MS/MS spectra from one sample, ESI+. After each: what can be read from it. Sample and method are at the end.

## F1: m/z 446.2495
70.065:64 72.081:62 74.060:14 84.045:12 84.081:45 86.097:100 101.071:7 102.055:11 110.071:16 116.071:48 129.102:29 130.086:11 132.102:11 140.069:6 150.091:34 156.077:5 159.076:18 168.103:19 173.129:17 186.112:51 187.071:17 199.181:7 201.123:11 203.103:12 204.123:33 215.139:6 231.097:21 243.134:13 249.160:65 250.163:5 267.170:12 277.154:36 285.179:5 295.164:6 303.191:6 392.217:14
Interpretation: Mass differences fit 3 H2O to 392.217. By mass alone: 168.103 C9H14NO2+, 159.076 C6H11N2O3+, 130.086 C6H12NO2+, 116.071 C5H10NO2+, 110.071 C5H8N3+, 102.055 C4H8NO2+, 101.071 C4H9N2O+, 86.097 C5H12N+, 84.081 C5H10N+, 84.045 C4H6NO+, 74.060 C3H8NO+, 72.081 C4H10N+, 70.065 C4H8N+. Commonly read as 110.071 (histidine immonium), 86.097 (leucine or isoleucine immonium), 84.081 (lysine or pipecolate immonium), though other structures fit. Candidate ion formulas, none certain: C20H36N3O8+ (score 0.23, explains 95%). RT = 88 s

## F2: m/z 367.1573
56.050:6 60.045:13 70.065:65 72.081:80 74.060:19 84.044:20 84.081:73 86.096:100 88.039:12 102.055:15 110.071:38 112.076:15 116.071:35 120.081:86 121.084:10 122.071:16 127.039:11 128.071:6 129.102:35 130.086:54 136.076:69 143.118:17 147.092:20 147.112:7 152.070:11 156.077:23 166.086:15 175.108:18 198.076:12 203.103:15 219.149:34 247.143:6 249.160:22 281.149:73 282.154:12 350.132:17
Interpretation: Mass differences fit NH3 to 350.132. By mass alone: 147.112 C6H15N2O2+, 147.092 C9H11N2+, 143.118 C7H15N2O+, 128.071 C6H10NO2+, 122.071 C6H8N3+, 120.081 C8H10N+, 116.071 C5H10NO2+, 110.071 C5H8N3+, 102.055 C4H8NO2+, 88.039 C3H6NO2+, 86.096 C5H12N+, 84.081 C5H10N+, 84.044 C4H6NO+, 74.060 C3H8NO+, 72.081 C4H10N+, 70.065 C4H8N+, 60.045 C2H6NO+, 56.050 C3H6N+. Commonly read as 120.081 (phenylalanine immonium), 110.071 (histidine immonium), 86.096 (leucine or isoleucine immonium), though other structures fit. RT = 89 s

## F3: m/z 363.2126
69.034:4 70.065:5[C4H8N+] 72.081:28[C4H10N+] 84.081:7[C5H10N+] 86.096:8[C5H12N+] 96.044:4 114.091:2 116.070:3 124.112:5[C8H14N+] 132.066:2 132.102:2 150.091:47[C9H12NO+] 151.095:4 152.107:13[C9H14NO+] 164.107:6[C10H14NO+] 168.102:11[C9H14NO2+] 182.118:3 186.112:46[C9H16NO3+] 187.116:5 200.128:7[C10H18NO3+] 201.132:7 204.123:4 210.112:8 228.123:3 231.170:6[C11H23N2O3+] 241.154:8[C12H21N2O3+] 263.175:6[C15H23N2O2+] 281.185:8[C15H25N2O3+] 308.168:5 309.180:100[C16H25N2O4+] 310.183:19 326.178:4 327.191:7[C16H27N2O5+] 344.189:2 345.202:10[C16H29N2O6+] 363.214:2[C16H31N2O7+ precursor]
Interpretation: Likely formula C16H30N2O7 ([M+H]+, ion C16H31N2O7+). (p = 0.74). RT = 90 s

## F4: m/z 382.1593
56.050:14[C3H6N+] 60.045:14[C2H6NO+] 70.029:12[C3H4NO+] 70.065:78[C4H8N+] 72.081:67[C4H10N+] 74.060:41[C3H8NO+] 84.044:38[C4H6NO+] 84.081:100[C5H10N+] 86.097:72[C5H12N+] 101.071:13[C4H9N2O+] 102.055:19[C4H8NO2+] 110.071:39[C5H8N3+] 112.075:8 116.070:61[C5H10NO2+] 120.081:46[C8H10N+] 127.039:19[C6H7O3+] 129.066:22[C5H9N2O2+] 129.102:43[C6H13N2O+] 130.050:23[C5H8NO3+] 130.086:19[C6H12NO2+] 136.076:20[C8H10NO+] 138.053:8 140.034:25[C6H6NO3+] 145.097:12[C6H13N2O2+] 148.060:14[C5H10NO4+] 166.086:41[C9H12NO2+] 171.076:37[C7H11N2O3+] 173.129:17[C8H17N2O2+] 189.086:43[C7H13N2O4+] 203.052:7 217.082:39[C8H13N2O5+] 238.155:15[C12H20N3O2+] 251.137:21 286.125:14 293.146:13 347.159:12
Interpretation: Likely formula C17H23N3O7 ([M+H]+, ion C17H24N3O7+). (p = 0.96). RT = 90 s.
Structure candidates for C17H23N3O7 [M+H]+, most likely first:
  Thr-Asp-Phe, CC(O)C(N)C(=O)NC(CC(=O)O)C(=O)NC(Cc1ccccc1)C(=O)O: 30%
  not listed: 70%

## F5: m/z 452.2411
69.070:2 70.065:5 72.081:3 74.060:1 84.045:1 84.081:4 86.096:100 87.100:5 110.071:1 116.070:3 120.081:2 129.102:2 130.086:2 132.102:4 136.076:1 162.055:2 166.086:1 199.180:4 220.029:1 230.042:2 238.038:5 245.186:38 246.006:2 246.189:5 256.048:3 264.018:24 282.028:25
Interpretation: By mass alone: 86.096 C5H12N+, 70.065 C4H8N+. Commonly read as 86.096 (leucine or isoleucine immonium), though other structures fit. RT = 94 s

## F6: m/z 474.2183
70.029:2 70.065:21 72.081:29 74.060:2 81.034:3 84.045:5 84.081:17 86.096:52 101.071:4 102.055:5 110.071:4 116.071:13 120.081:2 128.071:2 129.102:18 130.049:2 130.086:4 147.113:2 154.084:14 156.077:2 157.133:2 162.055:4[C9H8NO2+] 175.120:2 183.114:2 199.181:2 201.123:3 213.124:2 228.134:2 229.118:4 230.042:41[C9H10O7+•] 231.045:5 245.187:6 266.100:2 267.125:9 267.167:100 268.171:13
Interpretation: Ion formula probably C18H36NO13+. This scan alone may not settle the call. (p = 0.86). RT = 94 s

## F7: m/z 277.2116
62.060:10[C2H8NO+] 69.070:10[C5H9+] 70.065:66[C4H8N+] 72.081:78[C4H10N+] 84.044:9[C4H6NO+] 84.081:43[C5H10N+] 86.096:75[C5H12N+] 110.071:8 116.070:25[C5H10NO2+] 120.080:13[C8H10N+] 129.102:35[C6H13N2O+] 130.086:9[C6H12NO2+] 132.011:14 132.080:8[C9H10N+] 136.075:7[C8H10NO+] 144.081:28[C10H10N+] 146.060:11 156.081:17 156.138:69[C9H18NO+] 168.080:10 174.149:100[C9H20NO2+] 175.152:11 186.091:83 187.095:12 188.070:29 189.074:9 198.148:12[C11H20NO2+] 204.101:11 213.123:37 229.097:18 230.081:27 231.081:9 247.107:14 256.176:9 260.091:19 277.212:38[C13H29N2O4+ precursor]
Interpretation: Ion formula probably C13H29N2O4+. (p = 0.55). RT = 98 s

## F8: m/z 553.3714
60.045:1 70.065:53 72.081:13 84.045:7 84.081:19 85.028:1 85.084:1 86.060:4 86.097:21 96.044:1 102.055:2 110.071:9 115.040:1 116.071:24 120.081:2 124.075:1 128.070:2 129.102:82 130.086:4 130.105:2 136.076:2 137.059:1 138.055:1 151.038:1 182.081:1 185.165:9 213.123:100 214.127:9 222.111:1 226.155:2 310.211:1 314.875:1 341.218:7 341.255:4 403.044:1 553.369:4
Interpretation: By mass alone: 116.071 C5H10NO2+, 86.097 C5H12N+, 84.081 C5H10N+, 84.045 C4H6NO+, 72.081 C4H10N+, 70.065 C4H8N+. Commonly read as 86.097 (leucine or isoleucine immonium), 84.081 (lysine or pipecolate immonium), 70.065 (proline immonium), though other structures fit. RT = 104 s

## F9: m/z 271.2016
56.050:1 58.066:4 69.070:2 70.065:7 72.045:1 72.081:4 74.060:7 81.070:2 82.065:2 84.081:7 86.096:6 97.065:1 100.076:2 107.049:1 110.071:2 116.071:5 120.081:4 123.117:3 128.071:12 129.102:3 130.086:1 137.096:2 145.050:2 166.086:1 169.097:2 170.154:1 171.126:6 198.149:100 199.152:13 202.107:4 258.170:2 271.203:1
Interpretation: Candidate ion formulas, none certain: C14H27N2O3+ (score 0.53, explains 84%). Top candidate: [M+H]+ of C14H26N2O3. Assuming C14H27N2O3+: peaks explained: 198.149 C11H20NO2+, 128.071 C6H10NO2+, 116.071 C5H10NO2+, 86.096 C5H12N+, 84.081 C5H10N+, 74.060 C3H8NO+, 72.081 C4H10N+, 70.065 C4H8N+, 58.066 C3H8N+. RT = 113 s

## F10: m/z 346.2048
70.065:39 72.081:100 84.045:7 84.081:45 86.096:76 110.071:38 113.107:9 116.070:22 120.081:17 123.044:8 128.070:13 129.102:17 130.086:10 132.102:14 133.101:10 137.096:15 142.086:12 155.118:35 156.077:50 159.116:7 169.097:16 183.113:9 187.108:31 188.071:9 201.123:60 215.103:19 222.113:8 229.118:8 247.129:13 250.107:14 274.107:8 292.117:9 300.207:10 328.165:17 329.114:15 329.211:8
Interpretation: By mass alone: 159.116 C12H15+, 137.096 C9H13O+, 133.101 C10H13+, 130.086 C6H12NO2+, 123.044 C7H7O2+, 120.081 C8H10N+, 116.070 C5H10NO2+, 113.107 C6H13N2+, 110.071 C5H8N3+, 86.096 C5H12N+, 84.081 C5H10N+, 84.045 C4H6NO+, 72.081 C4H10N+, 70.065 C4H8N+. Commonly read as 120.081 (phenylalanine immonium), 110.071 (histidine immonium), 86.096 (leucine or isoleucine immonium), though other structures fit. RT = 113 s

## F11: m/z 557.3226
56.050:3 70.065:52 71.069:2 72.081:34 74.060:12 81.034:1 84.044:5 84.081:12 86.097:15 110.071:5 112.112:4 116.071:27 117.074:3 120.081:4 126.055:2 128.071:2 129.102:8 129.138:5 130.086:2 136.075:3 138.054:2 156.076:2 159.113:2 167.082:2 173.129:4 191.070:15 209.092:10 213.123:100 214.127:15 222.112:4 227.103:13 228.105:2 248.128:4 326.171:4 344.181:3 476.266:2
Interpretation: By mass alone: 116.071 C5H10NO2+, 86.097 C5H12N+, 84.081 C5H10N+, 74.060 C3H8NO+, 72.081 C4H10N+, 70.065 C4H8N+. Commonly read as 86.097 (leucine or isoleucine immonium), 70.065 (proline immonium), though other structures fit. Candidate ion formulas, none certain: C31H45N2O7+ (score 0.27, explains 92%). RT = 114 s

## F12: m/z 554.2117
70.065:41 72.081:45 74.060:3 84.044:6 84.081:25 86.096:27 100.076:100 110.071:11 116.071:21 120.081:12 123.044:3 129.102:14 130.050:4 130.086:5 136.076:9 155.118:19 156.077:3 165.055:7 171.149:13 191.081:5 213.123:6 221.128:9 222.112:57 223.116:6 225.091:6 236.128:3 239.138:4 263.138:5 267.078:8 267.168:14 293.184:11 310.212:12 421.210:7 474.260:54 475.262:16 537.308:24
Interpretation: By mass alone: 155.118 C8H15N2O+, 120.081 C8H10N+, 116.071 C5H10NO2+, 110.071 C5H8N3+, 86.096 C5H12N+, 84.081 C5H10N+, 84.044 C4H6NO+, 72.081 C4H10N+, 70.065 C4H8N+. Commonly read as 86.096 (leucine or isoleucine immonium), 84.081 (lysine or pipecolate immonium), 70.065 (proline immonium), though other structures fit. RT = 116 s

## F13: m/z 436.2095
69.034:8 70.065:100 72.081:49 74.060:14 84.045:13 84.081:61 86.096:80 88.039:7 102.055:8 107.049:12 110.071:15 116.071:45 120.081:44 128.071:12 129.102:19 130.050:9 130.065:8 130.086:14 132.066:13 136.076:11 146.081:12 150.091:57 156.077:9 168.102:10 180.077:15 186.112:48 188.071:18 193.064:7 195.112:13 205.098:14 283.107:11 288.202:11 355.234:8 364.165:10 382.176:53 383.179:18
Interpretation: By mass alone: 150.091 C9H12NO+, 146.081 C6H12NO3+, 132.066 C5H10NO3+, 130.086 C6H12NO2+, 130.065 C9H8N+, 130.050 C5H8NO3+, 129.102 C6H13N2O+, 128.071 C6H10NO2+, 120.081 C8H10N+, 116.071 C5H10NO2+, 102.055 C4H8NO2+, 88.039 C3H6NO2+, 86.096 C5H12N+, 84.081 C5H10N+, 84.045 C4H6NO+, 74.060 C3H8NO+, 72.081 C4H10N+, 70.065 C4H8N+, 69.034 C4H5O+. Commonly read as 120.081 (phenylalanine immonium), 86.096 (leucine or isoleucine immonium), 84.081 (lysine or pipecolate immonium), though other structures fit. RT = 120 s

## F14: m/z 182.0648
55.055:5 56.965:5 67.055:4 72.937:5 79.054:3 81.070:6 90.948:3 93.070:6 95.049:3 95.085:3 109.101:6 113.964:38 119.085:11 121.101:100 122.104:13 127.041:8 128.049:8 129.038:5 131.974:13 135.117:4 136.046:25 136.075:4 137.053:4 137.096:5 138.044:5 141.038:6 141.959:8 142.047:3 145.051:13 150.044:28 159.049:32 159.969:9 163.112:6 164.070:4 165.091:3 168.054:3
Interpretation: By mass alone: 119.085 C9H11+, 93.070 C7H9+, 81.070 C6H9+. RT = 138 s

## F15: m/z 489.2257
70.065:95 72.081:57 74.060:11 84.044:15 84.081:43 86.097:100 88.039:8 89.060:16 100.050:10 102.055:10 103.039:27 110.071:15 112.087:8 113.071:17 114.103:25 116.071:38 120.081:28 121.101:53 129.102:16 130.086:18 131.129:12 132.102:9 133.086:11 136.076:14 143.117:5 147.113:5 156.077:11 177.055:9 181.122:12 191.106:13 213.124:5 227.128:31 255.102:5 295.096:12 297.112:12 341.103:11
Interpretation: By mass alone: 131.129 C5H15N4+, 129.102 C6H13N2O+, 120.081 C8H10N+, 116.071 C5H10NO2+, 113.071 C5H9N2O+, 103.039 C4H7O3+, 102.055 C4H8NO2+, 100.050 C3H6N3O+, 89.060 C4H9O2+, 88.039 C3H6NO2+, 86.097 C5H12N+, 84.081 C5H10N+, 84.044 C4H6NO+, 74.060 C3H8NO+, 72.081 C4H10N+, 70.065 C4H8N+. Commonly read as 120.081 (phenylalanine immonium), 89.060 (polyethylene glycol unit), 86.097 (leucine or isoleucine immonium), though other structures fit. RT = 139 s

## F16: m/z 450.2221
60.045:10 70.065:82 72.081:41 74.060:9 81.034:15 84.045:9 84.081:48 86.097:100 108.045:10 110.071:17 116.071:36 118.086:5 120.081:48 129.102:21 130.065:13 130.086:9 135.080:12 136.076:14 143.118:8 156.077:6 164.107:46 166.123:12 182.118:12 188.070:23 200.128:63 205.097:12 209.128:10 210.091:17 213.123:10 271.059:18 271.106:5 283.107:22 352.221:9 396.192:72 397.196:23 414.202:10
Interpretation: Mass differences fit 3 H2O to 396.192. By mass alone: 166.123 C10H16NO+, 164.107 C10H14NO+, 130.086 C6H12NO2+, 130.065 C9H8N+, 120.081 C8H10N+, 118.086 C5H12NO2+, 116.071 C5H10NO2+, 108.045 C6H6NO+, 86.097 C5H12N+, 84.081 C5H10N+, 84.045 C4H6NO+, 81.034 C5H5O+, 74.060 C3H8NO+, 72.081 C4H10N+, 70.065 C4H8N+, 60.045 C2H6NO+. Commonly read as 120.081 (phenylalanine immonium), 86.097 (leucine or isoleucine immonium), 84.081 (lysine or pipecolate immonium), though other structures fit. Candidate ion formulas, none certain: C22H32N3O7+ (score 0.17, explains 96%). RT = 141 s

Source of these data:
Sample origin: Mus musculus
Instrument: Q Exactive
Preparation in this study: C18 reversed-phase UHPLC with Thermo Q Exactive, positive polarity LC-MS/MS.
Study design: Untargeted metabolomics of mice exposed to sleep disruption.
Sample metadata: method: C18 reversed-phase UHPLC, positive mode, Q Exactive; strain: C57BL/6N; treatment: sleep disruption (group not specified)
Title: ONR MouseStudy
